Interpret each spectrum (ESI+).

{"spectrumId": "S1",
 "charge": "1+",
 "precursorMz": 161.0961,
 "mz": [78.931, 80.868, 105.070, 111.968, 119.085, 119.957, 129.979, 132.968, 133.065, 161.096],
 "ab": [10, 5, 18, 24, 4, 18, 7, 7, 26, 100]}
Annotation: Composition C11H13O+; not identified further. tR 368 s.

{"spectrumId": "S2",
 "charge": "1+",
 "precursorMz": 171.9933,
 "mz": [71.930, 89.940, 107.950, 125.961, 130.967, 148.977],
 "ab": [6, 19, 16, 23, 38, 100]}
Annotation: Reads as inorganic or metal-containing ion. tR 72 s.

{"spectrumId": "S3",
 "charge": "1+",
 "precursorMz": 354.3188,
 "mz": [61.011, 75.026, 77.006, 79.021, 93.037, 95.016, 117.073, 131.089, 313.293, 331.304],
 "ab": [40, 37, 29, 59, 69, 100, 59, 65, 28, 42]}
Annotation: Unassigned. tR 376 s.

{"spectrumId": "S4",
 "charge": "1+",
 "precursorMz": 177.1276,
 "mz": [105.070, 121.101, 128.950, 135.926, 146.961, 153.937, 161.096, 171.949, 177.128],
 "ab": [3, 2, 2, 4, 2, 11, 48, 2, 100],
 "assignment": ["C8H9+ loss of C4H8O", "", "", "", "", "", "C11H13O+ loss of CH4", "", "precursor"]}
Annotation: Tentative composition C12H17O+. Another ion of the same compound would help confirm this. tR 342 s.

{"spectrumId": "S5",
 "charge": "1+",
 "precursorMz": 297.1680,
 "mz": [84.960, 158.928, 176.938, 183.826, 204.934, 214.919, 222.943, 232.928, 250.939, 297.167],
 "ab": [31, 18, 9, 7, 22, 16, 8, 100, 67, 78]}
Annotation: Reads as inorganic or metal-containing ion. tR 313 s.

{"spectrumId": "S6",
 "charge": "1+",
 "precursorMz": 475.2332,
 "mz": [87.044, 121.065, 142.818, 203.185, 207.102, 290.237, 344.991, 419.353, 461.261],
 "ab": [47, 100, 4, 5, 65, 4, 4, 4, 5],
 "assignment": ["C4H7O2+", "C8H9O+", "", "", "C12H15O3+", "", "", "", ""]}
Annotation: Tentative composition C26H35O8+. tR 343 s.
Ranked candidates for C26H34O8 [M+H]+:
- 23% Cc1cc(CCC(=O)OCCOCCOCCOC(=O)CCc2ccc(O)c(C)c2)ccc1O
- 5% COc1ccc(CCC(=O)OCCOCCOCCOC(=O)CCc2ccc(OC)cc2)cc1 (in silico)
- 72% something else

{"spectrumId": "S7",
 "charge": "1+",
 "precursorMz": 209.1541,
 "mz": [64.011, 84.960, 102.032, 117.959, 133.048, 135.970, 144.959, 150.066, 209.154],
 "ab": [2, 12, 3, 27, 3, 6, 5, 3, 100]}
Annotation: Reads as inorganic or metal-containing ion. tR 318 s.

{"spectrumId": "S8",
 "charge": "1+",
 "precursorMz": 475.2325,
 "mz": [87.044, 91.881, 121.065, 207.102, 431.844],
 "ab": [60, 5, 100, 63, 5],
 "assignment": ["C4H7O2+", "", "C8H9O+", "C12H15O3+", ""]}
Annotation: Tentative composition C26H35O8+. tR 367 s.
Ranked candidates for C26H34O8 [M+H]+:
- 23% Cc1cc(CCC(=O)OCCOCCOCCOC(=O)CCc2ccc(O)c(C)c2)ccc1O
- 5% COc1ccc(CCC(=O)OCCOCCOCCOC(=O)CCc2ccc(OC)cc2)cc1 (in silico)
- 72% something else

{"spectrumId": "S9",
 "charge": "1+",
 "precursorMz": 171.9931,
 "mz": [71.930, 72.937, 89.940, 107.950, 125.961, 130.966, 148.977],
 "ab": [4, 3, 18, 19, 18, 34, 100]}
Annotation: Reads as inorganic or metal-containing ion. tR 105 s.

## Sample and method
Acquired on: Q Exactive
Study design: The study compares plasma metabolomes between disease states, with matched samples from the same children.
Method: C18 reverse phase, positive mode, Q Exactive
Run type: blank
Project: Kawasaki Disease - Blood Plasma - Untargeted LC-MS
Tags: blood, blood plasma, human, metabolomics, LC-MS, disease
